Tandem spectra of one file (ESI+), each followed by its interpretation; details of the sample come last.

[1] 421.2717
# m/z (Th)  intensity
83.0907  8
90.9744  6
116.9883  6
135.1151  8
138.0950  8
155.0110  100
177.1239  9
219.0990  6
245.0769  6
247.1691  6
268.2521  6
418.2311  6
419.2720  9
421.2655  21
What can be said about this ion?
C21H42O6P+; most likely C21H41O6P as [M+H]+. No structure assigned. A better scan would help confirm this. RT 7.3 min.
Candidates for C21H41O6P [M+H]+, with the chance of each: CPA(18:0/0:0), CCCCCCCCCCCCCCCCCC(=O)OCC1COP(=O)(O)O1: 21%; CCCCCCCC=CCCCCCCCCC1OCC(COP(=O)(O)O)O1: 6%; none of these: 73%

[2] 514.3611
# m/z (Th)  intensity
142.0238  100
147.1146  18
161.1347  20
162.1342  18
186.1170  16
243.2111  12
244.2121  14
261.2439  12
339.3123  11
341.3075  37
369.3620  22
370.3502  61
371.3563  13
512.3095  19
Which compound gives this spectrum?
Unknown. RT 6.6 min.

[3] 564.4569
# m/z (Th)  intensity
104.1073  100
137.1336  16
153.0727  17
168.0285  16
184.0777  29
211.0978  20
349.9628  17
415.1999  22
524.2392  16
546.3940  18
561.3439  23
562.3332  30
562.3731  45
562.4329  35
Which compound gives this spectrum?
By mass alone: 137.1336 C10H17+, 104.1073 C5H14NO+. Possible markers: 104.1073 (choline). RT 6.2 min.

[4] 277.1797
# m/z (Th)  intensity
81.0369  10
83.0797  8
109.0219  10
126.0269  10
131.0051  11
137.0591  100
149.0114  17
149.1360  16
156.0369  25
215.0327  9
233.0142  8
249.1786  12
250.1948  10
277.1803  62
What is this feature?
Ion formula probably C17H25O3+. RT 5.6 min.

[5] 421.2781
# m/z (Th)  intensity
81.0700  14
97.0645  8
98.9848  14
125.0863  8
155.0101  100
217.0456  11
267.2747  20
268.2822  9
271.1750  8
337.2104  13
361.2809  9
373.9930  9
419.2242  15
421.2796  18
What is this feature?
By mass alone: 81.0700 C6H9+. RT 7.6 min.

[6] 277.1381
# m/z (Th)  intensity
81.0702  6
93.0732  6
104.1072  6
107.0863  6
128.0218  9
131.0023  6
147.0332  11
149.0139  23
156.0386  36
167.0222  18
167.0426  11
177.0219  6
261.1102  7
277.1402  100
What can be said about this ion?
By mass alone: 107.0863 C8H11+, 104.1072 C5H14NO+, 81.0702 C6H9+. Possible markers: 104.1072 (choline). RT 5.5 min.

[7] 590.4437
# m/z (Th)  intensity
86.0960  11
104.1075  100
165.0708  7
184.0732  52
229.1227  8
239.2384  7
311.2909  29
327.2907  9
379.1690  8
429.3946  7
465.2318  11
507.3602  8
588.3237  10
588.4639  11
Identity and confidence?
By mass alone: 104.1075 C5H14NO+, 86.0960 C5H12N+. Possible markers: 104.1075 (choline). RT 6.9 min.

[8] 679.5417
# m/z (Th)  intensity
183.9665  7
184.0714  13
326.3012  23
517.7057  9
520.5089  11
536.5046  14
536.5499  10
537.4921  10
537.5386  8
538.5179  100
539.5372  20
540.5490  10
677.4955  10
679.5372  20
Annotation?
The ion is C36H76N2O7P+. A better scan would help confirm this. RT 6.6 min.

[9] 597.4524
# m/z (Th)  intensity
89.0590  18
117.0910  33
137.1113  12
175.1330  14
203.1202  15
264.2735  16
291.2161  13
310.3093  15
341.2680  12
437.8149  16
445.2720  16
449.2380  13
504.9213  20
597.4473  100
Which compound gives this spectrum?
Ion formula probably C36H62NaO5+. Another ion of the same compound would help confirm this. RT 9.0 min.

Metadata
Sample origin: Homo sapiens
MS platform: impact
Method: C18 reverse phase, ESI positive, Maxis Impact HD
Time: day 6
Extract: ethanol-water (9:1)
Material: feces
Clinical group: healthy
Study: Malawi Legume Study
